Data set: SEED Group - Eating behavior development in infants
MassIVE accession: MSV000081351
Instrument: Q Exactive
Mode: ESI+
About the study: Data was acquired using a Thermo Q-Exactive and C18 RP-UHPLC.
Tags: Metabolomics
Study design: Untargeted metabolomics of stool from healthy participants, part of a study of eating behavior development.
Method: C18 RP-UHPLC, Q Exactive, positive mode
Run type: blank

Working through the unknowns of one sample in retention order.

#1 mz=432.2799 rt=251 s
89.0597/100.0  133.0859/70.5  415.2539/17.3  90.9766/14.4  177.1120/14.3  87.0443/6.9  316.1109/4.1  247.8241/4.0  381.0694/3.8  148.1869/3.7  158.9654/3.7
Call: [M+NH4]+ of C18H38O10, probably Nonaethylene glycol, OCCOCCOCCOCCOCCOCCOCCOCCOCCO. Confidence 0.86.
Chance of each structure for C18H38O10 [M+NH4]+: Nonaethylene glycol, OCCOCCOCCOCCOCCOCCOCCOCCOCCO 0.86 | something else 0.14
Peaks: 415.2539 = C18H39O10+ (loss of NH3) | 177.1120 = C8H17O4+ from *CCOCCOCCOCCO | 133.0859 = C6H13O3+ from *CCOCCOCCO | 89.0597 = C4H9O2+ from *CCOCCO | 87.0443 = C4H7O2+

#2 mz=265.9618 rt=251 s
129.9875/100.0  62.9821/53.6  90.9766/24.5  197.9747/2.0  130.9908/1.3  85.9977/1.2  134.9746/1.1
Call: Likely inorganic or metal-containing ion. Confidence 0.80.

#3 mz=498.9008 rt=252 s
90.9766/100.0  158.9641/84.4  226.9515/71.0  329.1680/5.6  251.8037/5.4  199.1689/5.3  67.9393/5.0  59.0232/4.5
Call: Likely salt cluster ion: C7H3O10F6Na6+. Confidence 0.96.

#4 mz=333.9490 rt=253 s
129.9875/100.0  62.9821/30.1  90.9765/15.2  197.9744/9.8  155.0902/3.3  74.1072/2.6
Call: Likely inorganic or metal-containing ion. Confidence 0.80.

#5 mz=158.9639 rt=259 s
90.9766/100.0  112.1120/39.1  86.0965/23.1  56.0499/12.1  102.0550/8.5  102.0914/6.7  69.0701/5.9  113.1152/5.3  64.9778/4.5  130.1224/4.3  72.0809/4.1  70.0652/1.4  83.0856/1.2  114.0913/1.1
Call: Unknown.

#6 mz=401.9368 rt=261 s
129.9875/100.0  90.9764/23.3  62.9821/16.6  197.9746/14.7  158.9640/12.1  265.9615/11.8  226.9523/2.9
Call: Likely inorganic or metal-containing ion. Confidence 0.80.

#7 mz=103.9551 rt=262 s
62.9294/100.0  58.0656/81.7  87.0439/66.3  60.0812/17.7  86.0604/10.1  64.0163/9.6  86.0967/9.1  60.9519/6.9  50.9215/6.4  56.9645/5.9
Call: Not annotated.

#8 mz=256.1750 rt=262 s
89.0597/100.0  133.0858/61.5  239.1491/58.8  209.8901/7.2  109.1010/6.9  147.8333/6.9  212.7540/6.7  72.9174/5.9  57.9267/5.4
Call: [M+NH4]+ of C10H22O6; probably pentaethylene glycol, OCCOCCOCCOCCOCCO or a near isomer. Likely class: Organooxygen compounds. Confidence 0.73.
Chance of each structure for C10H22O6 [M+NH4]+: pentaethylene glycol, OCCOCCOCCOCCOCCO 0.45 | something else 0.55
Peaks: 239.1491 = C10H23O6+ (loss of NH3) | 133.0858 = C6H13O3+ | 109.1010 = C8H13+ | 89.0597 = C4H9O2+

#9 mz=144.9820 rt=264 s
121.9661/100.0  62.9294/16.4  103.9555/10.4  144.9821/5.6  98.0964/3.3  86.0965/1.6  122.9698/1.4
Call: Likely inorganic or metal-containing ion. Confidence 0.80.

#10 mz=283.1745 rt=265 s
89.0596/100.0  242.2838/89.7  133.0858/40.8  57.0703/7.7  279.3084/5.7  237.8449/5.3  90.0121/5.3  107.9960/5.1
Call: [M+H]+ of C12H26O7, probably Hexaethylene glycol, OCCOCCOCCOCCOCCOCCO. This scan alone may not settle the call. Confidence 0.74.
Chance of each structure for C12H26O7 [M+H]+: Hexaethylene glycol, OCCOCCOCCOCCOCCOCCO 0.74 | something else 0.26
Peaks: 133.0858 = C6H13O3+ from *CCOCCOCCO | 89.0596 = C4H9O2+ from *CCOCCO | 57.0703 = C4H9+

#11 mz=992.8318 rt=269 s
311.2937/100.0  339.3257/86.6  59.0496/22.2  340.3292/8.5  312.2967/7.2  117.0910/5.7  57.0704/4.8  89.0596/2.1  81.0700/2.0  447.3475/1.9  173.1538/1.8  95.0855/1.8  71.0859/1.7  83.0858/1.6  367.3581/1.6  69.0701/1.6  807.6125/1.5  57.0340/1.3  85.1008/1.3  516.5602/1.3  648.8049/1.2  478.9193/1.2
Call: Small ions: 117.0910 C6H13O2+, 59.0496 C3H7O+.

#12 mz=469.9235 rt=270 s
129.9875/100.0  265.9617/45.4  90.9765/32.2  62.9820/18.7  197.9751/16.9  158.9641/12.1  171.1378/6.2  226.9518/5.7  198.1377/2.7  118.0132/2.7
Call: Likely inorganic or metal-containing ion. Confidence 0.80.

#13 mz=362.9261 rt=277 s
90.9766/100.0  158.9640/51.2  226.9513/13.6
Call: Likely salt cluster ion: C5H5O10Na6+. Confidence 0.94.

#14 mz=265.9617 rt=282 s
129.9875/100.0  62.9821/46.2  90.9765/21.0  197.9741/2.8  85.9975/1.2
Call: Likely inorganic or metal-containing ion. Confidence 0.80.

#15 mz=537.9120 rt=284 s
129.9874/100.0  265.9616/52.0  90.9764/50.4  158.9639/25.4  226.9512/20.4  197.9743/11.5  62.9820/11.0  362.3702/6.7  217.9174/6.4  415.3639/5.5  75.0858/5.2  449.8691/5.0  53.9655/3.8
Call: Likely inorganic or metal-containing ion. Confidence 0.80.
